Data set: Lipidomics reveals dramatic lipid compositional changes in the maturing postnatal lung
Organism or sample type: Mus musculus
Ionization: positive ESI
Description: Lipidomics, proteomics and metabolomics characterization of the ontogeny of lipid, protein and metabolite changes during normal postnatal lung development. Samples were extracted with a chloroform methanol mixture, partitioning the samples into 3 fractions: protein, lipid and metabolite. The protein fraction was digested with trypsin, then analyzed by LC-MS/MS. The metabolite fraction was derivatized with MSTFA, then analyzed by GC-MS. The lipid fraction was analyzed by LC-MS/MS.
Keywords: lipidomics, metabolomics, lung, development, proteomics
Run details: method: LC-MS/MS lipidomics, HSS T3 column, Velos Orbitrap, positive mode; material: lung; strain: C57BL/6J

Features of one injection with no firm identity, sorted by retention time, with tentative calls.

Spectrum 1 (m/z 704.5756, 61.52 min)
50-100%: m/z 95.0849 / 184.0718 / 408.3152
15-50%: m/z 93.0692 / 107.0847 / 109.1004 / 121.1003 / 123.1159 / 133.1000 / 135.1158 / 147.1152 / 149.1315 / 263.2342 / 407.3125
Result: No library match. No confident formula. By mass alone: 123.1159 C9H15+, 109.1004 C8H13+, 95.0849 C7H11+.

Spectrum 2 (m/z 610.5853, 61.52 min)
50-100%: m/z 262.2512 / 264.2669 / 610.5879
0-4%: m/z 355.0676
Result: Tentative composition C42H76NO+.

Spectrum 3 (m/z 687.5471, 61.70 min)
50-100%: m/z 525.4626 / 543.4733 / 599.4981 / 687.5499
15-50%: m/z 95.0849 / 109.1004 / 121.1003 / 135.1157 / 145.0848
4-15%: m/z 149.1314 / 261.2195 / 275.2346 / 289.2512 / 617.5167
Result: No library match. Ranked ion formulas (unconfirmed): C43H75O6+, score 0.24. By mass alone: 145.0848 C7H13O3+, 135.1157 C10H15+, 95.0849 C7H11+.

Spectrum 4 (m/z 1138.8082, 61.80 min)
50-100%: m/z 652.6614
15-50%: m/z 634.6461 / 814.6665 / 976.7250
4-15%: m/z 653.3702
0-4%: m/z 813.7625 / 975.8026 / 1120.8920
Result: Tentative composition C60H116NO18+.

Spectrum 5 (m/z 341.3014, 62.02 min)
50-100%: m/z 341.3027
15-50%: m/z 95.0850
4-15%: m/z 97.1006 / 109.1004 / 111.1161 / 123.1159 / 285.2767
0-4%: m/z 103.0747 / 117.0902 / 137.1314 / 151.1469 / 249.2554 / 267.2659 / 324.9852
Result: Likely the lipid MG 18:0 (C21H42O4, [M+H-H2O]+).

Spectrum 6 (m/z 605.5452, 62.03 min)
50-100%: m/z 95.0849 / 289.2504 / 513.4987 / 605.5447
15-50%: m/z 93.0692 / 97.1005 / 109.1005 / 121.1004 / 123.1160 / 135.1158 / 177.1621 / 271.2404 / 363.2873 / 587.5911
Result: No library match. Ranked ion formulas (unconfirmed): C39H73O4+, score 0.85. By mass alone: 109.1005 C8H13+, 97.1005 C7H13+, 95.0849 C7H11+.

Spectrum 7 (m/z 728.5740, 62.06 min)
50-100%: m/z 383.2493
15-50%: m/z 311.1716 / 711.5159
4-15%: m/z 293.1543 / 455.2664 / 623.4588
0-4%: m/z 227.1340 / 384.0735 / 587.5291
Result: Ion formula C45H78NO6+; adduct and structure open. This scan alone may not settle the call.

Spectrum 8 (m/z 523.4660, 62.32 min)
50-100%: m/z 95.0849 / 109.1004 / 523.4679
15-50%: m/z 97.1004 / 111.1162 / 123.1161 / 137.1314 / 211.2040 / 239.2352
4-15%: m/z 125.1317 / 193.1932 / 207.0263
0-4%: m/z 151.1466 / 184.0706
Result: Tentative composition C33H63O4+.

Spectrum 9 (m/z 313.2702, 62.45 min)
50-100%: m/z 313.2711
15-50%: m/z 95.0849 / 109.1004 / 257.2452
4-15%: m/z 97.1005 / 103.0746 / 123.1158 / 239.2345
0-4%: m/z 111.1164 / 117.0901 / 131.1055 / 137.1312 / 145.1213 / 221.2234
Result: Likely the lipid MG 16:0 (C19H38O4, [M+H-H2O]+).

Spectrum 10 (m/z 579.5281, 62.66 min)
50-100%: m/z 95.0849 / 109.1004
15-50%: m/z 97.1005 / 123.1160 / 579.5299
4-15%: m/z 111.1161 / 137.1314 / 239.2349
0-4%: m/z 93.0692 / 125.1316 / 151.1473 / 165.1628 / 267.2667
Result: Tentative composition C37H71O4+.

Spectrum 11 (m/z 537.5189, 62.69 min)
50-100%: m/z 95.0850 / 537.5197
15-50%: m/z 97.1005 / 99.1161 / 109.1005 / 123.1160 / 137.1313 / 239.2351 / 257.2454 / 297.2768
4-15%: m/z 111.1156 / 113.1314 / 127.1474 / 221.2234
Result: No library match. Ranked ion formulas (unconfirmed): C35H69O3+, score 0.80. The first would be C35H68O3 as [M+H]+. By mass alone: 109.1005 C8H13+, 97.1005 C7H13+, 95.0850 C7H11+.

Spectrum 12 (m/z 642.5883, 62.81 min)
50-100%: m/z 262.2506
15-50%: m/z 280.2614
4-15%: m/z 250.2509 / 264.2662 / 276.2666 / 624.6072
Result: Tentative composition C39H78NO5+. What was isolated is the M+2 isotope of that ion.

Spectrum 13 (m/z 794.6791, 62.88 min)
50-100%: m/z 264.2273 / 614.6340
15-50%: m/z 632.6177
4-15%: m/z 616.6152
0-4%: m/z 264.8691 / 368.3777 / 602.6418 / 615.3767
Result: Ion formula C48H92NO7+; adduct and structure open. This scan alone may not settle the call.

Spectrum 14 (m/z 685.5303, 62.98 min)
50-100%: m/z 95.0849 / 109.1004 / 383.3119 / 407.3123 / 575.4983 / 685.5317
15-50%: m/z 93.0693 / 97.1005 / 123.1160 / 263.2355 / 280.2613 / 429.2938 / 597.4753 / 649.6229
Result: C41H74NaO6+; most likely C41H74O6 as [M+Na]+. No structure assigned. Class: Glycerolipids.

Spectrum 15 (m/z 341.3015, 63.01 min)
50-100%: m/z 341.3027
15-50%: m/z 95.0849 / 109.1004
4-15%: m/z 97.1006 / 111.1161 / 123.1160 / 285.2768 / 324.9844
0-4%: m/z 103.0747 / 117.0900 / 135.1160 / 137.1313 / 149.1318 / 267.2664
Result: Likely the lipid MG 18:0 (C21H42O4, [M+H-H2O]+).

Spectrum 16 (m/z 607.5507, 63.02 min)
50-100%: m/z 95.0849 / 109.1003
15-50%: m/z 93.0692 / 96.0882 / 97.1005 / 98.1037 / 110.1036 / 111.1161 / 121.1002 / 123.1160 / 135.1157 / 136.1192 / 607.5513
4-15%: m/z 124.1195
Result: Tentative composition C39H73O4+.

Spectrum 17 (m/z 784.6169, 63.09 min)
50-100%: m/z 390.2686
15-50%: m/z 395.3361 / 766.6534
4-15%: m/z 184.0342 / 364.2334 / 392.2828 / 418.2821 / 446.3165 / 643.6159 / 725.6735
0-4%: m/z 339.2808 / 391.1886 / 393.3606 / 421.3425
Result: Ion formula C45H87NO7P+; adduct and structure open. This scan alone may not settle the call.

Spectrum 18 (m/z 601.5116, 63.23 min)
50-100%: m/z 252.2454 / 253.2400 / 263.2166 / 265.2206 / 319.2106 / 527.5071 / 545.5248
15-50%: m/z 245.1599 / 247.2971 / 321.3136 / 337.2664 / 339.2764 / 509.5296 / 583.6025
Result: Tentative composition C39H69O4+. This scan alone may not settle the call.

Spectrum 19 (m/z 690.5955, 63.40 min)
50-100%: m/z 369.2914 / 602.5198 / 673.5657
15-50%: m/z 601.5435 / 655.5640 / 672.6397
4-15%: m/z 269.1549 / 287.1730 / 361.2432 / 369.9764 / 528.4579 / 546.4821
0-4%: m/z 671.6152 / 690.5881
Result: Tentative composition C43H80NO5+. This scan alone may not settle the call.

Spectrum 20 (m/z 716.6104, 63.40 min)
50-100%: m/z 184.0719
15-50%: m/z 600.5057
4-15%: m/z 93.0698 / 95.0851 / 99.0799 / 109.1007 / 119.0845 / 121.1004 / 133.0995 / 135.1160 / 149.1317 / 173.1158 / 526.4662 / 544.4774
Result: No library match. No confident formula. By mass alone: 173.1158 C9H17O3+, 121.1004 C9H13+, 95.0851 C7H11+.

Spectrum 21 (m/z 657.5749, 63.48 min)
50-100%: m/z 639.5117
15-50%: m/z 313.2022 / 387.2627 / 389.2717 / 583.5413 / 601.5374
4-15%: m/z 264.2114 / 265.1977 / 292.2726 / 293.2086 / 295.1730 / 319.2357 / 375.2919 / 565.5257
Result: Tentative composition C43H77O4+. This scan alone may not settle the call. Much of the strong signal is not assigned to this ion.

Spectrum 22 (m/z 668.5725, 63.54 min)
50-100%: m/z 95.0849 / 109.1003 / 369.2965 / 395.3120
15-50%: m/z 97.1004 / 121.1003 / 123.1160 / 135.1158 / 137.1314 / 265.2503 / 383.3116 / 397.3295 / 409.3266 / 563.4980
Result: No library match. No confident formula. By mass alone: 135.1158 C10H15+, 109.1003 C8H13+, 95.0849 C7H11+.

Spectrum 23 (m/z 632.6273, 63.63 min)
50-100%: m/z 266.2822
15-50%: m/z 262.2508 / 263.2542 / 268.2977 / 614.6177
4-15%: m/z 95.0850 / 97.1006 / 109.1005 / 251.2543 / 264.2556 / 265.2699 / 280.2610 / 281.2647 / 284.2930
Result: Ion formula C42H82NO2+; adduct and structure open. This scan alone may not settle the call.
Candidates for C42H81NO2 [M+H]+, with the chance of each: N-[(E,2S,3R)-3-hydroxyoctadec-4-en-2-yl]tetracos-15-enamide, CCCCCCCCC=CCCCCCCCCCCCCCC(=O)NC(C)C(O)C=CCCCCCCCCCCCCC 29% | CCCCCCCCC=CCCCCCCCCCCCCCC(=O)NCCC(O)C=CCCCCCCCCCCCCC (in silico) 3% | N-[(E,2R)-1-hydroxyoctadec-4-en-2-yl]tetracos-15-enamide, CCCCCCCCC=CCCCCCCCCCCCCCC(=O)NC(CO)CC=CCCCCCCCCCCCCC 3% | none of these 65%

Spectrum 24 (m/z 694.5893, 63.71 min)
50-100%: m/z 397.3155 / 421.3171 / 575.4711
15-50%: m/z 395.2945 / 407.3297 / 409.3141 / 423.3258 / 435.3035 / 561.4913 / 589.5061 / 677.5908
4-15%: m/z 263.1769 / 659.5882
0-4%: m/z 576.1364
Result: Ion formula C42H80NO6+; adduct and structure open. This scan alone may not settle the call.

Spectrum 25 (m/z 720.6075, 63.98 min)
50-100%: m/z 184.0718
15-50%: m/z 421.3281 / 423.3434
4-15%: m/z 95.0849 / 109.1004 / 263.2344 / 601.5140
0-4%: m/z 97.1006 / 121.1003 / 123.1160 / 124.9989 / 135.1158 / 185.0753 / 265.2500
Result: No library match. No confident formula. By mass alone: 109.1004 C8H13+, 95.0849 C7H11+.

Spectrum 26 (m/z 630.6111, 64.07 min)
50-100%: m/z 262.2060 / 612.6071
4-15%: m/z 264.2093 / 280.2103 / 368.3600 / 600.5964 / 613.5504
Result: Ion formula C42H80NO2+; adduct and structure open. This scan alone may not settle the call.

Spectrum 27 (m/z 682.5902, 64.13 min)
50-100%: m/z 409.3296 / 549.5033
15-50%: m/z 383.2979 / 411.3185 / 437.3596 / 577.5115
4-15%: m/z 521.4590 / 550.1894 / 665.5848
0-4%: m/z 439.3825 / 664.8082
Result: Ion formula C41H80NO6+; adduct and structure open.

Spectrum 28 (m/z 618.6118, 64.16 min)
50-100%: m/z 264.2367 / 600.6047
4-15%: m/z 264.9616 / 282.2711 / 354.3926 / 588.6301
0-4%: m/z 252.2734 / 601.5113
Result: Tentative composition C41H80NO2+.

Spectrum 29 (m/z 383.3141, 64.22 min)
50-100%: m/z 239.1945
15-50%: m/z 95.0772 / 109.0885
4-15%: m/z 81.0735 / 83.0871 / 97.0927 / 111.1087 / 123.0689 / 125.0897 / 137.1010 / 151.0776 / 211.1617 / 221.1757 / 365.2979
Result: Ion formula C23H43O4+; adduct and structure open. This scan alone may not settle the call. Much of the strong signal is not assigned to this ion.
